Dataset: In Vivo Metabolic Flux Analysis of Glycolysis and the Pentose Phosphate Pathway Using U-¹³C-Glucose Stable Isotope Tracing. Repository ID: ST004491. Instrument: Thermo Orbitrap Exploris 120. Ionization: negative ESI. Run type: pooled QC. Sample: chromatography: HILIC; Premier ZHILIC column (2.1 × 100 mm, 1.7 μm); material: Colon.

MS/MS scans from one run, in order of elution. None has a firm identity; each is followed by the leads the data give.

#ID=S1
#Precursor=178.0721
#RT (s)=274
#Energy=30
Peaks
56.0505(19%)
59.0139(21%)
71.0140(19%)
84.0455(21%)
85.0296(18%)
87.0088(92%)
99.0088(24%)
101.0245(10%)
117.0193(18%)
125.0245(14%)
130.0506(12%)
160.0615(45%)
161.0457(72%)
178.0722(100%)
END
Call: Precursor loses NH3 to 161.0457, H2O to 160.0615, C3H9NO2 to 87.0088. Low-mass fragments fit 161.0457 C6H9O5-, 160.0615 C6H10NO4-, 117.0193 C4H5O4-, 87.0088 C3H3O3-, 84.0455 C4H6NO-, 71.0140 C3H3O2-, 59.0139 C2H3O2-, 56.0505 C3H6N-.

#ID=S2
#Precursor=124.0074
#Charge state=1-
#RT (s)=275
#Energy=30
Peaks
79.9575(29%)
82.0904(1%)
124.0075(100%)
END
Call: C2H6NO3S-; most likely C2H7NO3S as [M-H]-. No structure assigned. A better scan would help confirm this. Estimated probability 0.91.
Ranked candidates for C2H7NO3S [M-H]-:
  Taurine, NCCS(=O)(=O)O: 44%
  dimethylsulfamic acid, CN(C)S(=O)(=O)O: 3%
  none of these: 53%

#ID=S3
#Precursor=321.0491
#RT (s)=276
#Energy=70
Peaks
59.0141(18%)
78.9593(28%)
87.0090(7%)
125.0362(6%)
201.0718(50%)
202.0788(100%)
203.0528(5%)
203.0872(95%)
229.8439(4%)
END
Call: Low-mass fragments fit 87.0090 C3H3O3-, 59.0141 C2H3O2-. Candidate ion formulas, none certain: C20H11ClFO- (59% of fragment height). The spectrum may be mixed.

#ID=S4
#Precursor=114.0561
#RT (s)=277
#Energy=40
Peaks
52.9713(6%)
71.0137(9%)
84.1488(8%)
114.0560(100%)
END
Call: Ion formula C5H8NO2-; adduct and structure open. A better scan would help confirm this.

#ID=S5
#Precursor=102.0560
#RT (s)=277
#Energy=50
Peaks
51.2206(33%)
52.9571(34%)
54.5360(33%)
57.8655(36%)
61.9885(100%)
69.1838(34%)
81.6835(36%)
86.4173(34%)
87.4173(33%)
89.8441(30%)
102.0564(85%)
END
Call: Ion formula C4H8NO2-; adduct and structure open. A better scan would help confirm this. Much of the strong signal is not assigned to this ion. The spectrum may be mixed.

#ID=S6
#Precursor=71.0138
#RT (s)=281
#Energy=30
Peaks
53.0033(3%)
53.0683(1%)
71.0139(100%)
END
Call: Precursor loses H2O to 53.0033. C3H3O2-; most likely C3H4O2 as [M-H]-. No structure assigned. A better scan would help confirm this. Estimated probability 0.82.
Ranked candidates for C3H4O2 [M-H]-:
  Acrylic acid, C=CC(=O)O: 34%
  Malondialdehyde, O=CCC=O: 9%
  cyclopropene-1,2-diol, OC1=C(O)C1: 5%
  none of these: 52%

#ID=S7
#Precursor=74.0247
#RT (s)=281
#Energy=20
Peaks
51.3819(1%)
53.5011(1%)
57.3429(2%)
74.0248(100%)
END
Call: Ion formula C2H4NO2-; adduct and structure open. May be an in-source fragment.

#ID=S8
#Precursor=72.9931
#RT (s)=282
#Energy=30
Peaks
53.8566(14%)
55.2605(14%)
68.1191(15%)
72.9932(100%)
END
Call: Ion formula C2HO3-; adduct and structure open. May be an in-source fragment. The spectrum may be mixed.

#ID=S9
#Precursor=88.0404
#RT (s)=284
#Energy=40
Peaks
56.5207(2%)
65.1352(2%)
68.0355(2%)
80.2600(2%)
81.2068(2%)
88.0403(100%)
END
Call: Ion formula C3H6NO2-; adduct and structure open. A better scan would help confirm this.

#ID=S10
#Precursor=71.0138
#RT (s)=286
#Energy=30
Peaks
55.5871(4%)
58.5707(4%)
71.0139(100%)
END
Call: Ion formula C3H3O2-; adduct and structure open. A better scan would help confirm this.

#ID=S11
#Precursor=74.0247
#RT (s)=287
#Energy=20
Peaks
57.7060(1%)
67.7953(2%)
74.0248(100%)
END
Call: Ion formula C2H4NO2-; adduct and structure open. May be an in-source fragment.

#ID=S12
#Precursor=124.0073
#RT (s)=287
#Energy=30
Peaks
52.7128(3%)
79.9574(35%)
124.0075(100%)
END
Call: C2H6NO3S-; most likely C2H7NO3S as [M-H]-. No structure assigned. A better scan would help confirm this. Estimated probability 0.91.
Ranked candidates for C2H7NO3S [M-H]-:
  Taurine, NCCS(=O)(=O)O: 44%
  dimethylsulfamic acid, CN(C)S(=O)(=O)O: 3%
  none of these: 53%

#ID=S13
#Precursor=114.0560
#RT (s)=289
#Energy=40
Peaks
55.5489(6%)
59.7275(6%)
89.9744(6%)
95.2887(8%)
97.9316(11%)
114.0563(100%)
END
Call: Ion formula C5H8NO2-; adduct and structure open. A better scan would help confirm this.

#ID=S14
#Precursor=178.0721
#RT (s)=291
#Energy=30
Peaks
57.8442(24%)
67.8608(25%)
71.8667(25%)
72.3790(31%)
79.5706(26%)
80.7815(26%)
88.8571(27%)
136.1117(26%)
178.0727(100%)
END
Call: Ion formula C6H12NO5-; adduct and structure open. A better scan would help confirm this. Much of the strong signal is not assigned to this ion.

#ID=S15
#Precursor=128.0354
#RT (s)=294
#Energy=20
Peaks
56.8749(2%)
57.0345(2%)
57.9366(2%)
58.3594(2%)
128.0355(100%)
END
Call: Ion formula C5H6NO3-; adduct and structure open. A better scan would help confirm this.

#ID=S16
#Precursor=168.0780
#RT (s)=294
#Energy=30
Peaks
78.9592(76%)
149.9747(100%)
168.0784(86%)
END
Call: Ion formula C7H10N3O2-; adduct and structure open. A better scan would help confirm this. Much of the strong signal is not assigned to this ion.

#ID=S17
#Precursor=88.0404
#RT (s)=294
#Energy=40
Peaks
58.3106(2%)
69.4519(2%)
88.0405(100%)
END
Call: Ion formula C3H6NO2-; adduct and structure open. A better scan would help confirm this.

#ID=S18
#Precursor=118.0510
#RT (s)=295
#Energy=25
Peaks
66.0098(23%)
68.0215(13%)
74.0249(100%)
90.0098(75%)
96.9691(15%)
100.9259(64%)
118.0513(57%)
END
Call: [M-H]- of C4H9NO3; probably threonine, CC(O)C(N)C(=O)O or a near isomer. The spectrum may be mixed.

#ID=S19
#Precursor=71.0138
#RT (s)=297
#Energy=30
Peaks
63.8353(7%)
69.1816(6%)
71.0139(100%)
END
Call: Ion formula C3H3O2-; adduct and structure open. May be an in-source fragment.

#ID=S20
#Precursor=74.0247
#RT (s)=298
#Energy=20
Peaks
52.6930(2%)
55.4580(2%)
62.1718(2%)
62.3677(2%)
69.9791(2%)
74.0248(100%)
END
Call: Ion formula C2H4NO2-; adduct and structure open. May be an in-source fragment.

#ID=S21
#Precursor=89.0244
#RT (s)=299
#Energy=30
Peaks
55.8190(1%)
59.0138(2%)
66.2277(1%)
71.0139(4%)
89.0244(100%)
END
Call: Precursor loses H2O to 71.0139, CH2O to 59.0138. [M-H]- of C3H6O3; a weak lead is Glyceraldehyde, O=CC(O)CO or something close to it. Estimated probability 0.53.
Ranked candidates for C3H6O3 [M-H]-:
  Lactic acid, CC(O)C(=O)O: 30%
  Glyceraldehyde, O=CC(O)CO: 23%
  none of these: 47%

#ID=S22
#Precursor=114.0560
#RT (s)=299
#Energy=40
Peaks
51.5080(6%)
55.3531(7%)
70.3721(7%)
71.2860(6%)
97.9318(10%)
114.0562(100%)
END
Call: Ion formula C5H8NO2-; adduct and structure open. A better scan would help confirm this.

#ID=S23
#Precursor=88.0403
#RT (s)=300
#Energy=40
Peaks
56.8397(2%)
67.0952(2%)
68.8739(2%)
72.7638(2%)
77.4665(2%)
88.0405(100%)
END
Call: Best ion formula, uncertain: C3H6NO2-. May be an in-source fragment.

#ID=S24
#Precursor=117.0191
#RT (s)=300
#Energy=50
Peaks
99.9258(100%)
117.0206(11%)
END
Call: Ion formula C4H5O4-; adduct and structure open. The spectrum may be mixed.

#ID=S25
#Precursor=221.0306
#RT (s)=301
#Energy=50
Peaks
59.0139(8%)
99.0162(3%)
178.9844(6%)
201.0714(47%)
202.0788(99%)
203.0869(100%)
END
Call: Best ion formula, uncertain: C7H9O8-. This ion alone may not settle the call. Much of the strong signal is not assigned to this ion. The spectrum may be mixed.

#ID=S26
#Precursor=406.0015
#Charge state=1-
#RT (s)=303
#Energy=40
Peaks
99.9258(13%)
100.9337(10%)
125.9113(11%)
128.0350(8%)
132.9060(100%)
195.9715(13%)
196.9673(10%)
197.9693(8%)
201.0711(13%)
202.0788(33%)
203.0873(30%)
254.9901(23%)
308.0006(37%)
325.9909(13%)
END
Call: Reads as inorganic or metal-containing ion. Estimated probability 0.80.

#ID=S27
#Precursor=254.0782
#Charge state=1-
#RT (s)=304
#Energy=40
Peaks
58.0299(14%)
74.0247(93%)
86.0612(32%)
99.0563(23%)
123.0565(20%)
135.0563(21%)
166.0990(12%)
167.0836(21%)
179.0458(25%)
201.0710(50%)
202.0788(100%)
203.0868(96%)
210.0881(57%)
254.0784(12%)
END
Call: Precursor loses CO2 to 210.0881, C2H5NO2 to 179.0458. Ion formula C10H12N3O5-; adduct and structure open. This ion alone may not settle the call. Estimated probability 0.93.

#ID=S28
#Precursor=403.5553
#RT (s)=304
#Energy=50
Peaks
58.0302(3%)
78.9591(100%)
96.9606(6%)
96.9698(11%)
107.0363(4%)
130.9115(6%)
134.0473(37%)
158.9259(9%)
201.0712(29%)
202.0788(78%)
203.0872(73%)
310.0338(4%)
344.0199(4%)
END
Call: Reads as multiply charged ion. This ion alone may not settle the call. Estimated probability 0.90. The spectrum may be mixed.

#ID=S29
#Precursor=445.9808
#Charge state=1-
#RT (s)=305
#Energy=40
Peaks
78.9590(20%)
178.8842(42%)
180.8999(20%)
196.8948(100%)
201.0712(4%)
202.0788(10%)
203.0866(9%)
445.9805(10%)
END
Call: Reads as inorganic or metal-containing ion. Estimated probability 0.80.
